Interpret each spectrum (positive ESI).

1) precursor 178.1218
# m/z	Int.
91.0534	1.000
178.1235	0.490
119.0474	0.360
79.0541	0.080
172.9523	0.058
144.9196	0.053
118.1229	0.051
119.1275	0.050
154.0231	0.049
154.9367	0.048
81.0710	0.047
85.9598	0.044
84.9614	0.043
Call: The ion is C11H16NO+. A better scan would help confirm this. Eluted at 19 s.
Possible structures for C11H16NO [M]+ (probability): (2-formylphenyl)methyl-trimethylazanium, C[N+](C)(C)Cc1ccccc1C=O: 0.18; trimethyl(phenacyl)azanium, C[N+](C)(C)CC(=O)c1ccccc1: 0.16; trimethyl-(4-methylbenzoyl)azanium, Cc1ccc(C(=O)[N+](C)(C)C)cc1: 0.10; none of these: 0.56
Peaks: 79.0541 C6H7+ (loss of C5H9NO); 81.0710 C6H9+ (loss of C5H7NO); 91.0534 C7H7+ (loss of C4H9NO); 119.0474 C8H7O+ (loss of C3H9N); 178.1235 C11H16NO+ precursor

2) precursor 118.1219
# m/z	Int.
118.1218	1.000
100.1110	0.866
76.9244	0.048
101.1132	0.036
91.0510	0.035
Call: Tentatively N,N-Diethylethanolamine, CCN(CC)CCO (C6H15NO, [M+H]+). Eluted at 20 s.
Possible structures for C6H15NO [M+H]+ (probability): N,N-Diethylethanolamine, CCN(CC)CCO: 0.60; none of these: 0.40
Peaks: 100.1110 C6H14N+ (loss of H2O); 118.1218 C6H16NO+ precursor

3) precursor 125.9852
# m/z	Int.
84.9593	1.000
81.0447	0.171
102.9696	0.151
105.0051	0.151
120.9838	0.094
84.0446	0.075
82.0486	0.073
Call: Reads as calcium adduct ion (CaC3H4NO2+). Eluted at 22 s.

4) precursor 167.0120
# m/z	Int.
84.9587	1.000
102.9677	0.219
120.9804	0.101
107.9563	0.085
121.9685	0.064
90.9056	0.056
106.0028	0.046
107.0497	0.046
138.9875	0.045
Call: Likely inorganic or metal-containing ion. Eluted at 26 s.

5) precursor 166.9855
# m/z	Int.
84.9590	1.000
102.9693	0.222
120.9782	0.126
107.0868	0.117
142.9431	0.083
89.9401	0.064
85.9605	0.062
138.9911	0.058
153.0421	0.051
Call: Likely inorganic or metal-containing ion. Eluted at 33 s.

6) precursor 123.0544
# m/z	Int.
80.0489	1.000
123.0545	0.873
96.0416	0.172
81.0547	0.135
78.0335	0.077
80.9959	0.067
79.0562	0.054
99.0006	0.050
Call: [M+H]+ of C6H6N2O, probably Nicotinamide, NC(=O)c1cccnc1. Class: Pyridines and derivatives. A better scan would help confirm this. Eluted at 34 s.
Possible structures for C6H6N2O [M+H]+ (probability): Nicotinamide, NC(=O)c1cccnc1: 0.85; none of these: 0.15
Peaks: 78.0335 C5H4N+ (loss of CH3NO); 80.0489 C5H6N+ (loss of HNCO); 123.0545 C6H7N2O+ precursor

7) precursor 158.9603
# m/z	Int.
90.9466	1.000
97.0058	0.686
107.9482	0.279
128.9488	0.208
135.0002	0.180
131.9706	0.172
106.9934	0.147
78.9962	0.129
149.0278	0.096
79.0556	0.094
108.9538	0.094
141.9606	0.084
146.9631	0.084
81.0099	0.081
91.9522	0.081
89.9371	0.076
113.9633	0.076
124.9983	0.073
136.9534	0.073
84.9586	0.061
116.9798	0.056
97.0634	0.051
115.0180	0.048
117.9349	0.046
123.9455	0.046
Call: Likely inorganic or metal-containing ion. Eluted at 35 s.

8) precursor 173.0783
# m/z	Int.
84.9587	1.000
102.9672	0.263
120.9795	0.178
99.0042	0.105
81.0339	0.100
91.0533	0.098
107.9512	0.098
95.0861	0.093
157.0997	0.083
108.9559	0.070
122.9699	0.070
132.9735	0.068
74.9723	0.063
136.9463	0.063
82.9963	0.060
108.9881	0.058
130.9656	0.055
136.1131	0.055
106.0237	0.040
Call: Likely inorganic or metal-containing ion. A better scan would help confirm this. Eluted at 57 s.

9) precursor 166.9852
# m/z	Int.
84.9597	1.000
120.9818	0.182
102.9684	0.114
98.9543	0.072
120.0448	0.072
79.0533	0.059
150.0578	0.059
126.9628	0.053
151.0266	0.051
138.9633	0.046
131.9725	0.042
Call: Likely inorganic or metal-containing ion. A better scan would help confirm this. Eluted at 63 s.

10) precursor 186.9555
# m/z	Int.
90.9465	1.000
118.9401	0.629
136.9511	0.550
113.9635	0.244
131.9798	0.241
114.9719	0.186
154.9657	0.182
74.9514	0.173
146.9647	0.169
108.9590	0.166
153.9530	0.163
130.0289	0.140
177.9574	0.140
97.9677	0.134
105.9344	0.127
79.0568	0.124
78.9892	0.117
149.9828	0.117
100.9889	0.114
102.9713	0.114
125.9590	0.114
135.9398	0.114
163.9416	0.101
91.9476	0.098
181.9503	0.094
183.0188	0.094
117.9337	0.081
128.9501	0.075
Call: Likely inorganic or metal-containing ion. A better scan would help confirm this. Eluted at 63 s.

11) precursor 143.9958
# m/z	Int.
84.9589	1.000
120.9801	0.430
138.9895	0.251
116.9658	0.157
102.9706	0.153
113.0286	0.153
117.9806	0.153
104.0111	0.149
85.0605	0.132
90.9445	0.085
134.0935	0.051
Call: Likely inorganic or metal-containing ion. Eluted at 70 s.

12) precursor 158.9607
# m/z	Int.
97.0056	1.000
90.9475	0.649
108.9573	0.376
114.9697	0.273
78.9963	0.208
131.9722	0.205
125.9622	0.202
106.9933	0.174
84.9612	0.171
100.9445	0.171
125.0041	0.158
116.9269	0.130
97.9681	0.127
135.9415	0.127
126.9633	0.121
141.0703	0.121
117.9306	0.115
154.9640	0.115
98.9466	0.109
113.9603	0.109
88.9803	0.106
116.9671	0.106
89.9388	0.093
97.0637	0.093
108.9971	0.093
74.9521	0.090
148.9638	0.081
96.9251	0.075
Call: Likely inorganic or metal-containing ion. A better scan would help confirm this. Eluted at 79 s.

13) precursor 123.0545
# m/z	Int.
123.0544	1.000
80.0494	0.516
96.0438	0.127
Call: Tentatively Nicotinamide, NC(=O)c1cccnc1 or a related isomer (C6H6N2O, [M+H]+). Class: Pyridines and derivatives. Eluted at 79 s.
Possible structures for C6H6N2O [M+H]+ (probability): Nicotinamide, NC(=O)c1cccnc1: 0.40; Isonicotinamide, NC(=O)c1ccncc1: 0.05; none of these: 0.55
Peaks: 80.0494 C5H6N+ (loss of HNCO); 96.0438 C5H6NO+ (loss of HCN); 123.0544 C6H7N2O+ precursor

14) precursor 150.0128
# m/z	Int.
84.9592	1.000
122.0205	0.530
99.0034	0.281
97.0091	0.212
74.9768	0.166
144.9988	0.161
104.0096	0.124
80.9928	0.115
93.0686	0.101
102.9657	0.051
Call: Likely inorganic or metal-containing ion. A better scan would help confirm this. Eluted at 81 s.

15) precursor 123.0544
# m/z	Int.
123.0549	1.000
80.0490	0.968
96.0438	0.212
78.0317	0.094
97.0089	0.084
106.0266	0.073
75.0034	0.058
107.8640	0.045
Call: [M+H]+ of C6H6N2O, probably Nicotinamide, NC(=O)c1cccnc1. Class: Pyridines and derivatives. Eluted at 83 s.
Possible structures for C6H6N2O [M+H]+ (probability): Nicotinamide, NC(=O)c1cccnc1: 0.88; none of these: 0.12
Peaks: 78.0317 C5H4N+ (loss of CH3NO); 80.0490 C5H6N+ (loss of HNCO); 96.0438 C5H6NO+ (loss of HCN); 106.0266 C6H4NO+ (loss of NH3); 123.0549 C6H7N2O+ precursor

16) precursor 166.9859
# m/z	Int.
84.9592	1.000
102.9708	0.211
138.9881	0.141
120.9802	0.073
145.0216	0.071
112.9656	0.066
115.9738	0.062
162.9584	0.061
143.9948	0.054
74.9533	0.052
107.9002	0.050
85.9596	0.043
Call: Likely inorganic or metal-containing ion. Eluted at 99 s.

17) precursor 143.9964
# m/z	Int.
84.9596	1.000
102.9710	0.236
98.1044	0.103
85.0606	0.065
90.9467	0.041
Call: Likely inorganic or metal-containing ion. A better scan would help confirm this. Eluted at 101 s.

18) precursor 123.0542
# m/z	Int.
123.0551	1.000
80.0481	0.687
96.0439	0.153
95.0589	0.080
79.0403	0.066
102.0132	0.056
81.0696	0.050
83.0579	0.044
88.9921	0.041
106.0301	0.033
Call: [M+H]+ of C6H6N2O, probably Nicotinamide, NC(=O)c1cccnc1. Class: Pyridines and derivatives. Eluted at 117 s.
Possible structures for C6H6N2O [M+H]+ (probability): Nicotinamide, NC(=O)c1cccnc1: 0.84; none of these: 0.16
Peaks: 80.0481 C5H6N+ (loss of HNCO); 95.0589 C5H7N2+ (loss of CO); 96.0439 C5H6NO+ (loss of HCN); 123.0551 C6H7N2O+ precursor

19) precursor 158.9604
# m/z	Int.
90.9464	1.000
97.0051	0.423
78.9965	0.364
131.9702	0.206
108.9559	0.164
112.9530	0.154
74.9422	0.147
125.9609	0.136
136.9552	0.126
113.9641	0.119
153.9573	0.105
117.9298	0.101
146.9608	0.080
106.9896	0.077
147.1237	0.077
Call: Likely inorganic or metal-containing ion. Eluted at 124 s.

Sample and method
Listed for the study as a whole: Mus musculus, Trypanosoma cruzi
Acquired on: maXis
Study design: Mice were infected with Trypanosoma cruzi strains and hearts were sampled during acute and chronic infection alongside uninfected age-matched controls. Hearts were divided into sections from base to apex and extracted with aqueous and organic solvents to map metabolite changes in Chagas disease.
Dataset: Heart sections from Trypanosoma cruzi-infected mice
